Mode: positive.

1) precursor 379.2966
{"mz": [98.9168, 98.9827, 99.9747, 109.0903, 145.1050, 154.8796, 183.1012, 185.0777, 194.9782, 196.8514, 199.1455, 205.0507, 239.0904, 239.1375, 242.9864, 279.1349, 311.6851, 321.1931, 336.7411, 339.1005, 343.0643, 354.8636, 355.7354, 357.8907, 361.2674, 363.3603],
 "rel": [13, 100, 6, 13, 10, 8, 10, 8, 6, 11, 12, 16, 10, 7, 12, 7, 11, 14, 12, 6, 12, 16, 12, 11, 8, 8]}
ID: The ion is C20H44O4P+. This scan alone may not settle the call. Some main peaks are unassigned, so the spectrum may be mixed. Elutes at 765 s.

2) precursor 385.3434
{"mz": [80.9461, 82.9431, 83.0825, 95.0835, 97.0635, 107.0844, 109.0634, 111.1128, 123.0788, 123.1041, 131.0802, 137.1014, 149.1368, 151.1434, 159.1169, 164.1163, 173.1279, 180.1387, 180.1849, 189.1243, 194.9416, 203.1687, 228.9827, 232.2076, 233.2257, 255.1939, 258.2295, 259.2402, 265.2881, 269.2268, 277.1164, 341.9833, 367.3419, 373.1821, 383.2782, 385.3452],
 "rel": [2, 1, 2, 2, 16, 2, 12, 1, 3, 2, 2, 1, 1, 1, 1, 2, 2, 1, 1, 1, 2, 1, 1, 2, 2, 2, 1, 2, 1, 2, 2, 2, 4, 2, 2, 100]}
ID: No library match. No formula scored well. Small ions: 164.1163 C9H14N3+, 131.0802 C5H11N2O2+, 107.0844 C8H11+. Elutes at 770 s.

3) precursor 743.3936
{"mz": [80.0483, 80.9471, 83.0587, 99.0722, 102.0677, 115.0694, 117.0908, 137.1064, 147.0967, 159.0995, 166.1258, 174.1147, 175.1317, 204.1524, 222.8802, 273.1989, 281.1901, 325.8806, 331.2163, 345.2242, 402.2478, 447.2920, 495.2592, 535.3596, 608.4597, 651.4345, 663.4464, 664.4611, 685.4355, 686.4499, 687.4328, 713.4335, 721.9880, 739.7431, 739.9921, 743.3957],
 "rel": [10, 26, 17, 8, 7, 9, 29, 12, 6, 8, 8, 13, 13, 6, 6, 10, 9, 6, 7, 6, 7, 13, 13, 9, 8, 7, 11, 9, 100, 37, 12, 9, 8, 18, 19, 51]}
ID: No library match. No formula scored well. Small ions: 137.1064 C8H13N2+, 117.0908 C6H13O2+, 80.0483 C5H6N+. Elutes at 783 s.

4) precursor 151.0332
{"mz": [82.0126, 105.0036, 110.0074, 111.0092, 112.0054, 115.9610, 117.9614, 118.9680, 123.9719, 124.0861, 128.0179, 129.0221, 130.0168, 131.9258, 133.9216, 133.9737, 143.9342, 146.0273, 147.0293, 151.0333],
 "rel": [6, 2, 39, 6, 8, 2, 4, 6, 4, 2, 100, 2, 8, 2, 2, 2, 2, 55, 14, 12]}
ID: Reads as magnesium adduct ion (MgC5H7N2O2+). Estimated probability 0.56. Elutes at 794 s.

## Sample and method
Species named by the depositors: Sediment community
Acquired on: maXis
Extract: methanol
Material: sediment extract
Method: maXis
Project: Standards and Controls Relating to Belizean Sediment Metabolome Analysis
